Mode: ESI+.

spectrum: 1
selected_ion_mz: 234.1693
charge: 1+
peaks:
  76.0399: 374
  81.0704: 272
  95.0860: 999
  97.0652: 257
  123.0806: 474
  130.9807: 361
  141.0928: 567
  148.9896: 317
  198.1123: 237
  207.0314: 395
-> Best ion formula, uncertain: C11H24NO4+. This scan alone may not settle the call. Much of the strong signal is not assigned to this ion. Observed at 36 s.

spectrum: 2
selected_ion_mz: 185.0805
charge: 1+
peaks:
  81.0704: 323  # C6H9+
  97.0652: 340  # C6H9O+ (loss of C3H4O3)
  98.0605: 391
  102.0917: 779
  109.0651: 438  # C7H9O+ (loss of C2H4O3)
  121.0649: 237  # C8H9O+ (loss of CH2O2 + H2O)
  125.0599: 346  # C7H9O2+ (loss of C2H4O2)
  125.1089: 262
  126.0915: 999
  141.0910: 294  # C8H13O2+ (loss of CO2)
-> C9H13O4+; most likely C9H12O4 as [M+H]+. No structure assigned. Observed at 43 s.
Structure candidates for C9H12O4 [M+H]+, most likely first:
  Vanylglycol, COc1cc(C(O)CO)ccc1O (0.15)
  other (0.85)

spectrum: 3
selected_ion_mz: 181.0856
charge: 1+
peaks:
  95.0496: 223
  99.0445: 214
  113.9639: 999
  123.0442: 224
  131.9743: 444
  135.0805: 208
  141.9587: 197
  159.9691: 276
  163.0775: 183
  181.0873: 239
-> Best ion formula, uncertain: C10H13O3+. Much of the strong signal is not assigned to this ion. Observed at 48 s.

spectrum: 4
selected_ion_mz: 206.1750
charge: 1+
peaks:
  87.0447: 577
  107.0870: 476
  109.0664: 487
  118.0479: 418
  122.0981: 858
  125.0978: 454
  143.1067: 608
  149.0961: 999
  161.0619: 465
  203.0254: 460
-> C10H24NO3+; most likely C10H20O3 as [M+NH4]+. No structure assigned. Much of the strong signal is not assigned to this ion. Observed at 53 s.

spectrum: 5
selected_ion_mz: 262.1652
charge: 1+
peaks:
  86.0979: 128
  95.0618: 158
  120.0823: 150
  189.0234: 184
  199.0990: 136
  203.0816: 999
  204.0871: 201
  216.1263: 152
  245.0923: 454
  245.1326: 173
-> Best ion formula, uncertain: C12H24NO5+. This scan alone may not settle the call. Much of the strong signal is not assigned to this ion. Observed at 37 s.

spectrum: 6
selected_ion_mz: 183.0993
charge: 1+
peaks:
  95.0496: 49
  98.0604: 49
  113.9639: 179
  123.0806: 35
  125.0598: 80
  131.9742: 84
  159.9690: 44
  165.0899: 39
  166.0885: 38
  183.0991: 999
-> Precursor loses H2O to 165.0899. Fragments with one fitting formula: 125.0598 C7H9O2+. Observed at 54 s.

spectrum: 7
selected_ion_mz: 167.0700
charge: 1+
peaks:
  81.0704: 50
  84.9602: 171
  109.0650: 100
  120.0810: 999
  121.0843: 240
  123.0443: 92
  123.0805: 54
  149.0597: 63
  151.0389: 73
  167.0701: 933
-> Fragments with one fitting formula: 123.0443 C7H7O2+, 109.0650 C7H9O+. Observed at 41 s.

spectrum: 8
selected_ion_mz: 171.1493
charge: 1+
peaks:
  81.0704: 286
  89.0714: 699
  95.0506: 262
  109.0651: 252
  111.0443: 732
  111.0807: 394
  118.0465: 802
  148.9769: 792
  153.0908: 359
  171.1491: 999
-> Best ion formula, uncertain: C9H19N2O+. This scan alone may not settle the call. Much of the strong signal is not assigned to this ion. Observed at 52 s.

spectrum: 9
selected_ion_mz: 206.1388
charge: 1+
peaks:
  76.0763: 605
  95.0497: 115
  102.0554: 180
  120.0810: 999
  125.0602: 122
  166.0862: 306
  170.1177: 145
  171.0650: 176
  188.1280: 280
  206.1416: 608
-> Precursor loses H2O to 188.1280, 2 H2O to 170.1177. Fragments with one fitting formula: 102.0554 C4H8NO2+, 76.0763 C3H10NO+. Observed at 37 s.

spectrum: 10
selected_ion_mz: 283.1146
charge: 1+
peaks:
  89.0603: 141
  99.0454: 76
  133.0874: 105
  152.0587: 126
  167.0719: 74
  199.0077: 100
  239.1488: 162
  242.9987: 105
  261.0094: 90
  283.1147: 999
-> Fragments with one fitting formula: 89.0603 C4H9O2+. Possible markers: 89.0603 (polyethylene glycol unit). Observed at 41 s.

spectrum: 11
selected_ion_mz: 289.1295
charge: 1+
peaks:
  111.0456: 47
  123.0442: 133  # C7H7O2+
  135.0441: 146  # C8H7O2+
  139.0390: 220  # C7H7O3+
  171.1014: 108
  176.1182: 97  # C10H14N3+
  212.0706: 139  # C13H10NO2+ (loss of CH7N3O)
  230.0811: 604  # C13H12NO3+ (loss of CH5N3)
  231.0844: 121
  289.1292: 999  # C14H17N4O3+ precursor
-> C14H17N4O3+; most likely C14H16N4O3 as [M+H]+. No structure assigned. Observed at 45 s.

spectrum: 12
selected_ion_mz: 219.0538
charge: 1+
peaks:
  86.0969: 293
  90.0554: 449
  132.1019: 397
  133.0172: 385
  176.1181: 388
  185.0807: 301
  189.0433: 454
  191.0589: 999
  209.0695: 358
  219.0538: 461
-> Probably not a sample metabolite as such: iron adduct ion, FeC5H15N4O2+. This scan alone may not settle the call. Observed at 41 s.

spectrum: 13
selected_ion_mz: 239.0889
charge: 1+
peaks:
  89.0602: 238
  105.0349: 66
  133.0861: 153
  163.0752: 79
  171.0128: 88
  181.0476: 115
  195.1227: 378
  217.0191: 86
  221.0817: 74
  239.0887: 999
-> Fragments with one fitting formula: 133.0861 C6H13O3+, 89.0602 C4H9O2+. Possible markers: 133.0861 (polyethylene glycol unit), 89.0602 (polyethylene glycol unit). Observed at 41 s.

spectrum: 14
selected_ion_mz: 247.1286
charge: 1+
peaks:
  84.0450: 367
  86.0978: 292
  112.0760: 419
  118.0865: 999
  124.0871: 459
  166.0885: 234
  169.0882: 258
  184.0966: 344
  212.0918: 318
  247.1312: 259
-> C10H19N2O5+; most likely C10H18N2O5 as [M+H]+. No structure assigned. Observed at 37 s.

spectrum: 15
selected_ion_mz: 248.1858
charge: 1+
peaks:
  85.0654: 355  # C5H9O+
  86.0978: 217
  95.0860: 334  # C7H11+
  109.0650: 567  # C7H9O+
  127.0756: 411  # C7H11O2+
  149.0979: 199
  155.1066: 994  # C9H15O2+ (loss of C3H11NO2)
  167.1091: 705
  185.1173: 999  # C10H17O3+ (loss of C2H9NO)
  197.1201: 219
-> C12H26NO4+; most likely C12H22O4 as [M+NH4]+. No structure assigned. Observed at 48 s.

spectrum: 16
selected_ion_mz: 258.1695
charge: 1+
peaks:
  81.0712: 101
  84.0813: 474  # C5H10N+
  95.0503: 59
  123.1171: 228  # C9H15+
  130.0863: 328  # C6H12NO2+
  143.1086: 80
  167.0723: 60
  196.1722: 154
  242.1786: 68
  258.1693: 999  # C13H24NO4+ precursor
-> Best ion formula, uncertain: C13H24NO4+. This scan alone may not settle the call. Observed at 53 s.

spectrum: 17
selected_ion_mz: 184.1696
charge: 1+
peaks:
  98.0605: 313  # C5H8NO+ (loss of C6H14)
  102.0917: 999  # C5H12NO+ (loss of C6H10)
  109.0651: 187
  117.9799: 175
  121.0664: 173
  125.0598: 215
  126.0914: 617  # C7H12NO+ (loss of C4H10)
  153.0546: 163
  166.0885: 235
  184.1721: 221
-> Best ion formula, uncertain: C11H22NO+. Observed at 43 s.

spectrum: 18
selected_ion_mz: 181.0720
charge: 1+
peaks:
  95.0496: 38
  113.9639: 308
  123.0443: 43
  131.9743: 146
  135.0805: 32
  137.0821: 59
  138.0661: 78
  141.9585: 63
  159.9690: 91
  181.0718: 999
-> Best ion formula, uncertain: C7H9N4O2+. Observed at 39 s.

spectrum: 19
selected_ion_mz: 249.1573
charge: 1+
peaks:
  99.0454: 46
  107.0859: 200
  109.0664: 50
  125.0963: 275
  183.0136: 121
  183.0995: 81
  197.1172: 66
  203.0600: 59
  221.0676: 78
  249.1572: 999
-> Ion formula C12H22N2NaO2+; adduct and structure open. This scan alone may not settle the call. Observed at 58 s.

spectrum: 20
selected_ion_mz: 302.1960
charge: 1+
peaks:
  81.0705: 57  # C6H9+
  84.0813: 35
  86.0970: 39
  102.0917: 999  # C5H12NO+
  103.0950: 69
  123.0444: 36
  123.1170: 261  # C9H15+
  128.1071: 45  # C7H14NO+
  151.0390: 107  # C8H7O3+
  302.1959: 710  # C15H28NO5+ precursor
-> [M+H]+ of C15H27NO5, probably CC1(C)CC(OC(=O)CCC(=O)O)CC(C)(C)N1CCO. Observed at 56 s.
Structure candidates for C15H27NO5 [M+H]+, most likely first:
  CC1(C)CC(OC(=O)CCC(=O)O)CC(C)(C)N1CCO (0.71)
  other (0.29)

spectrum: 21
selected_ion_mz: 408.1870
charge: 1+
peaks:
  167.0701: 999  # C9H11O3+
  168.0739: 122
  193.0859: 60  # C11H13O3+
  211.0963: 142  # C11H15O4+
  229.1108: 101  # C14H15NO2+•
-> [M+NH4]+ of C17H26O10; a weak lead is COc1cc(CC(O)CO)cc(OC)c1OC1OC(CO)C(O)C(O)C1O or something close to it. Observed at 44 s.
Structure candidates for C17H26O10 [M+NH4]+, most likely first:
  COc1cc(CC(O)CO)cc(OC)c1OC1OC(CO)C(O)C(O)C1O (0.53)
  Todatriol glucoside, COc1cc(CC(O)COC2OC(CO)C(O)C(O)C2O)cc(O)c1OC (0.10)
  COc1cc(CC(O)COC2OC(CO)C(O)C(O)C2O)cc(OC)c1O (0.06)
  other (0.31)

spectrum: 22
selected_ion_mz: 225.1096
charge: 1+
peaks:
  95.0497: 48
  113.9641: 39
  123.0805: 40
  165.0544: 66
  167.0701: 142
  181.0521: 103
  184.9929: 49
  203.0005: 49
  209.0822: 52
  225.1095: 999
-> Unassigned. Observed at 42 s.

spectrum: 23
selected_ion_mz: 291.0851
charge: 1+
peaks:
  86.0977: 74
  107.0869: 74
  123.0442: 533  # C7H7O2+
  139.0389: 999  # C7H7O3+
  140.0442: 96
  147.0439: 176  # C9H7O2+
  165.0549: 186  # C9H9O3+
  171.1040: 223
  173.1170: 142
  207.0684: 126
-> [M+H]+ of C15H14O6; best candidate, uncertain: epicatechin, Oc1cc(O)c2c(c1)OC(c1ccc(O)c(O)c1)C(O)C2. This scan alone may not settle the call. Observed at 58 s.
Structure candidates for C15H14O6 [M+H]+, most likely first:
  epicatechin, Oc1cc(O)c2c(c1)OC(c1ccc(O)c(O)c1)C(O)C2 (0.55)
  Oc1cc(O)c(CC2OC2c2ccc(O)c(O)c2)c(O)c1 (0.03)
  2-(2,3-dihydroxyphenyl)-3,4-dihydro-2H-chromene-3,5,7-triol, Oc1cc(O)c2c(c1)OC(c1cccc(O)c1O)C(O)C2 (0.03)
  other (0.39)

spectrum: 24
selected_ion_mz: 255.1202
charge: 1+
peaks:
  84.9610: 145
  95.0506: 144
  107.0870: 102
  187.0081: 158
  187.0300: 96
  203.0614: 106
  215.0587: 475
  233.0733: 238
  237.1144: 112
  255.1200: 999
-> Best ion formula, uncertain: C11H20NaO5+. This ion alone may not settle the call. Observed at 46 s.

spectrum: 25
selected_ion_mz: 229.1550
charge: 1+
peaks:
  84.0458: 125
  86.0969: 999  # C5H12N+
  90.0918: 123  # C4H12NO+
  116.0708: 632  # C5H10NO2+
  118.0865: 124  # C5H12NO2+
  130.1227: 188  # C7H16NO+ (loss of C4H5NO2)
  167.0702: 995
  168.0735: 122
  183.1134: 152  # C9H15N2O2+ (loss of C2H6O)
  229.1544: 557  # C11H21N2O3+ precursor
-> C11H21N2O3+; most likely C11H20N2O3 as [M+H]+. No structure assigned. Class: Carboxylic acids and derivatives. Observed at 50 s.

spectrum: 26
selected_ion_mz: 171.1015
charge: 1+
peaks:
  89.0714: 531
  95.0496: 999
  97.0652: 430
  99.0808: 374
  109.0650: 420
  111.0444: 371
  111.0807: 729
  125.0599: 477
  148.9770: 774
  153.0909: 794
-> Precursor loses H2O to 153.0909, C2H6O to 125.0599, C2H4O2 to 111.0807. Fragments with one fitting formula: 125.0599 C7H9O2+, 111.0807 C7H11O+, 111.0444 C6H7O2+, 109.0650 C7H9O+, 99.0808 C6H11O+, 97.0652 C6H9O+, 95.0496 C6H7O+. Observed at 39 s.

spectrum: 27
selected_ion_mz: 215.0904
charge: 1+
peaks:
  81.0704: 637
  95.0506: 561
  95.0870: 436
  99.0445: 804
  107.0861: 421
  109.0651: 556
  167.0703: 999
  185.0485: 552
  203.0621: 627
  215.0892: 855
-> Fragments with one fitting formula: 109.0651 C7H9O+, 107.0861 C8H11+, 99.0445 C5H7O2+, 81.0704 C6H9+. Observed at 45 s.

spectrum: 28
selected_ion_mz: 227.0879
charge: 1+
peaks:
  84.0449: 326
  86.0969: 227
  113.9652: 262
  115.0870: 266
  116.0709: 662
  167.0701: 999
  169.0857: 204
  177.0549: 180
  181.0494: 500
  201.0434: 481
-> Unknown. Observed at 37 s.

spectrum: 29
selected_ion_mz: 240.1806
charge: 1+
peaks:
  89.0602: 463  # C4H9O2+
  107.0707: 54  # C4H11O3+ (*OCCOCCO)
  133.0860: 303
  151.0963: 46  # C6H15O4+ (*OCCOCCOCCO)
  171.0104: 60
  177.1123: 62  # C8H17O4+ (loss of C2H9NO)
  181.0490: 41
  195.1225: 999  # C8H19O5+ (loss of C2H7N)
  196.1253: 116
  217.0159: 100
-> [M+NH4]+ of C10H22O5, probably 3,6,9,12-Tetraoxatetradecan-1-ol, CCOCCOCCOCCOCCO. Class: Organooxygen compounds. Observed at 39 s.
Structure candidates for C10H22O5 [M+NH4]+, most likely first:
  3,6,9,12-Tetraoxatetradecan-1-ol, CCOCCOCCOCCOCCO (0.71)
  other (0.29)

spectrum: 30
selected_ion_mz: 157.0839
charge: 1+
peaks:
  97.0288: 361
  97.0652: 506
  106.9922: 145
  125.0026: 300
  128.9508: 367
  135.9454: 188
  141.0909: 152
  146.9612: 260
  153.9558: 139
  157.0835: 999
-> Best ion formula, uncertain: C6H14NaO3+. The call may need more than this one scan. Much of the strong signal is not assigned to this ion. Observed at 40 s.

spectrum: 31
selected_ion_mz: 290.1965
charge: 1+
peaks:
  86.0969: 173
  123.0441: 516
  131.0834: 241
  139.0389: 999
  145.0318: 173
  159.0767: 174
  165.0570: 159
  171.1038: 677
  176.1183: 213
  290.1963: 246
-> Fragments with one fitting formula: 86.0969 C5H12N+. Possible markers: 86.0969 (leucine or isoleucine immonium). Observed at 50 s.

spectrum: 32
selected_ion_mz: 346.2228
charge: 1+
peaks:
  102.0917: 999  # C5H12NO+
  103.0962: 62
  123.1170: 181  # C9H15+
  125.0978: 66
  145.0496: 77  # C6H9O4+
  151.0753: 343  # C9H11O2+
  189.0874: 65
  203.0256: 79
  223.0443: 111
  346.2220: 565  # C17H32NO6+ precursor
-> C17H32NO6+; most likely C17H31NO6 as [M+H]+. No structure assigned. This scan alone may not settle the call. Observed at 55 s.
Structure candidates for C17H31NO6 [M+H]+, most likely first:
  CC1(C)CC(O)CC(C)(C)N1CCOC(=O)CCC(=O)OCCO (in silico) (0.15)
  COC(=O)CC(OCCN1C(C)(C)CC(O)CC1(C)C)C(=O)OC (0.04)
  other (0.81)

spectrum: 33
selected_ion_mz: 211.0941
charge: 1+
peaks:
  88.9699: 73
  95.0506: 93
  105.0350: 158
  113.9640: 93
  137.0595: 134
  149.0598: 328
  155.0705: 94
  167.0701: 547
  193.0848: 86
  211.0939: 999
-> Best ion formula, uncertain: C9H16NaO4+. Observed at 38 s.

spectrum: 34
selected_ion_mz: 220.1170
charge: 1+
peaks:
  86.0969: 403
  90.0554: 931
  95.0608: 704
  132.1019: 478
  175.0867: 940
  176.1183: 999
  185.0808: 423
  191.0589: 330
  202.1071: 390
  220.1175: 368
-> Best ion formula, uncertain: C9H18NO5+. Observed at 40 s.

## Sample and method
Listed for the study as a whole: Homo sapiens, environmental samples
MS platform: Orbitrap (Q-Exactive)
Preparation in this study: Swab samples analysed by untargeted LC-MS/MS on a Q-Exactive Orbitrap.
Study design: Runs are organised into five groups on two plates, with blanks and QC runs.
Material: swab
Repository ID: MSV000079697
